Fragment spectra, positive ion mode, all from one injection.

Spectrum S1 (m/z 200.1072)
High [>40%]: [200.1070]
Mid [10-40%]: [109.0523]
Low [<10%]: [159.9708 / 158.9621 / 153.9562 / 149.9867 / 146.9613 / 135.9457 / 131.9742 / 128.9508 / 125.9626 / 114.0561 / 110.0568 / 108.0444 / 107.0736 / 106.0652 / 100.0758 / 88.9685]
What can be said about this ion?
Likely formula C13H13NO ([M+H]+, ion C13H14NO+). This scan alone may not settle the call. (p = 0.87). Eluted at 4.3 min.
Fragment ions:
- 100.0758 C5H10NO+
- 106.0652 C7H8N+
- 107.0736 C7H9N+•
- 108.0444 C6H6NO+
- 109.0523 C6H7NO+•
- 200.1070 C13H14NO+ (precursor)

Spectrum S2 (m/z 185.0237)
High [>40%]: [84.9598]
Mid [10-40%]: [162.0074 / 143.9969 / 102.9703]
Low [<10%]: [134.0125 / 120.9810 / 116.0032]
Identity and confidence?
Reads as calcium adduct ion (CaC5H9N2O3+). (p = 0.93). Eluted at 4.3 min.

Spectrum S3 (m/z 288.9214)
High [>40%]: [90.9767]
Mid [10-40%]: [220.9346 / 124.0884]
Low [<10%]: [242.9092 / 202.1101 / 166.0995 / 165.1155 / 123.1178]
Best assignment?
Likely inorganic or metal-containing ion. (p = 0.80). Eluted at 4.3 min.

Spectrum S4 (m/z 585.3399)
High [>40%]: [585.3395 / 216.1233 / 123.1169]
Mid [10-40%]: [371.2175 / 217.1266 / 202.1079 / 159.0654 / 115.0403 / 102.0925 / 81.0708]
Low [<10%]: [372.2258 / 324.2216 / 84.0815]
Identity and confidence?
Tentative composition C29H49N2O10+. (p = 0.58). Eluted at 4.3 min.
Fragment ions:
- 81.0708 C6H9+
- 84.0815 C5H10N+
- 102.0925 C5H12NO+
- 123.1169 C9H15+
- 159.0654 C7H11O4+
- 202.1079 C9H16NO4+
- 216.1233 C10H18NO4+
- 371.2175 C18H31N2O6+
- 585.3395 C29H49N2O10+ (precursor)

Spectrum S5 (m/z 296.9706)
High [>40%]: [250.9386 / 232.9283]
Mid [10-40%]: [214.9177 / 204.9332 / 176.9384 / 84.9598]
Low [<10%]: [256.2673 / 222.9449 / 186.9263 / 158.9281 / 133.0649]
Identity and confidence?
Likely inorganic or metal-containing ion. (p = 0.80). Eluted at 4.4 min.

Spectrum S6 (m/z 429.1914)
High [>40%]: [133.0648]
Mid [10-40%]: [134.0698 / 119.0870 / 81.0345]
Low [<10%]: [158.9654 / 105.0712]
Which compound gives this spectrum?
Tentative composition C24H29O7+. This scan alone may not settle the call. (p = 0.73). Eluted at 4.4 min.
Fragment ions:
- 81.0345 C5H5O+
- 133.0648 C9H9O+

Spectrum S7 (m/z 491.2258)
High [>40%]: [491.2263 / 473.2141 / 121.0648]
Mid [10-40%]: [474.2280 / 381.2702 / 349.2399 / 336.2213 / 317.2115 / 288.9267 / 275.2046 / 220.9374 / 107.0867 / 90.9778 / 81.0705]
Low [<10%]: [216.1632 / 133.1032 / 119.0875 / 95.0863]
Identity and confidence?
Tentative composition C24H36NaO9+. This ion alone may not settle the call. (p = 0.62). Eluted at 4.4 min.
Fragment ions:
- 81.0705 C6H9+
- 95.0863 C7H11+
- 121.0648 C8H9O+
- 317.2115 C20H29O3+
- 349.2399 C21H33O4+
- 473.2141 C24H34NaO8+
- 491.2263 C24H36NaO9+ (precursor)

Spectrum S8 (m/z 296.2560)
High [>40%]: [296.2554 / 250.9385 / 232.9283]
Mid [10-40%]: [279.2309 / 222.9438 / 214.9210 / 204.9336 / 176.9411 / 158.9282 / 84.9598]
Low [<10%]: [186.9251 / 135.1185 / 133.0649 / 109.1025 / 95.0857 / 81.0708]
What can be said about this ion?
By mass alone: 95.0857 C7H11+, 81.0708 C6H9+. Formula: undetermined. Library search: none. Eluted at 4.4 min.

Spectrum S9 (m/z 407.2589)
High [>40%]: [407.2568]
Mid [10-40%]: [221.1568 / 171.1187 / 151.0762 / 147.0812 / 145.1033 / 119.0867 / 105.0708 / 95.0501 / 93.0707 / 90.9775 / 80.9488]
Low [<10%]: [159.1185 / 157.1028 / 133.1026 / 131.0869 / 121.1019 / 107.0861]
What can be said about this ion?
Tentative composition C27H35O3+. Eluted at 4.4 min.

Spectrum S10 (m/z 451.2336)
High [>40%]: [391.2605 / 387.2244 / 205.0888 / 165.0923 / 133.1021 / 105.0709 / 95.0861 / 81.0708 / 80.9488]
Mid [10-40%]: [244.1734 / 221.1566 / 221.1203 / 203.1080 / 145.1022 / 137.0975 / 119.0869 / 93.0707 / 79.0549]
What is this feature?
Tentative composition C24H35O8+. Eluted at 4.4 min.

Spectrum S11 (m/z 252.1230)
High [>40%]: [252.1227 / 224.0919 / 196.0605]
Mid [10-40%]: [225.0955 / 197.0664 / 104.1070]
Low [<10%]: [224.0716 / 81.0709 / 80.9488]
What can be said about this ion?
Likely CCOC(=O)c1cc(C(=O)OCC)c(C)nc1C (C13H17NO4, [M+H]+). (p = 0.74). Eluted at 4.4 min.
Ranked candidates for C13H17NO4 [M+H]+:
- CCOC(=O)c1cc(C(=O)OCC)c(C)nc1C, p=0.74
- not listed, p=0.26
Fragment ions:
- 81.0709 C6H9+
- 104.1070 C5H14NO+
- 196.0605 C9H10NO4+
- 224.0919 C11H14NO4+
- 252.1227 C13H18NO4+ (precursor)

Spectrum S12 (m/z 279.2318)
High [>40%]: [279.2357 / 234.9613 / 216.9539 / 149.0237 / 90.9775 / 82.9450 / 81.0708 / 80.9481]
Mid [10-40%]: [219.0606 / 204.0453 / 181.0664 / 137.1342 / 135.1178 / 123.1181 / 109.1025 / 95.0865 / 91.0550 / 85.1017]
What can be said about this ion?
Tentative composition C18H31O2+. This scan alone may not settle the call. Eluted at 4.4 min.

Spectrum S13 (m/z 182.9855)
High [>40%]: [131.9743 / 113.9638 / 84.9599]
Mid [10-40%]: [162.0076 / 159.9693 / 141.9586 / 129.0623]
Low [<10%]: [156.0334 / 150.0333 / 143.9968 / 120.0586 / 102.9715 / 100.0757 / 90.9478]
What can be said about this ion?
Likely inorganic or metal-containing ion. (p = 0.80). Eluted at 4.4 min.

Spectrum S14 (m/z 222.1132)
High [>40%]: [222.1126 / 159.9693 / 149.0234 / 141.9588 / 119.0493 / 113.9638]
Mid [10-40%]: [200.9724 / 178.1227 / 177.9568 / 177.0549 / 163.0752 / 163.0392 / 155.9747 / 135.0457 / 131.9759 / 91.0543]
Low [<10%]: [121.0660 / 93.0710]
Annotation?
The ion is C12H16NO3+. This scan alone may not settle the call. Eluted at 4.4 min.

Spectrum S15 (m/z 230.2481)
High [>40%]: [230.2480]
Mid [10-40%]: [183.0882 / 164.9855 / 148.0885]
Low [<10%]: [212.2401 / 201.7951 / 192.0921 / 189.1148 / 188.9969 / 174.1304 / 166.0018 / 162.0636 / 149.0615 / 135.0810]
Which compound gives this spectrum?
The ion is C14H32NO+. This scan alone may not settle the call. Eluted at 4.4 min.

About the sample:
Organism or sample type: Zea mays
Instrument: Q-Exactive
Preparation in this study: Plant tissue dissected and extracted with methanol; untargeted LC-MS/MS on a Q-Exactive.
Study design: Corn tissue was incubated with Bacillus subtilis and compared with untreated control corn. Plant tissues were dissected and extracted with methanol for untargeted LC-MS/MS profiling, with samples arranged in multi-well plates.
Extract: methanol
Material: corn plant tissue
Treatment: untreated control
Title: Corn-Bacillus Interaction V
Keywords: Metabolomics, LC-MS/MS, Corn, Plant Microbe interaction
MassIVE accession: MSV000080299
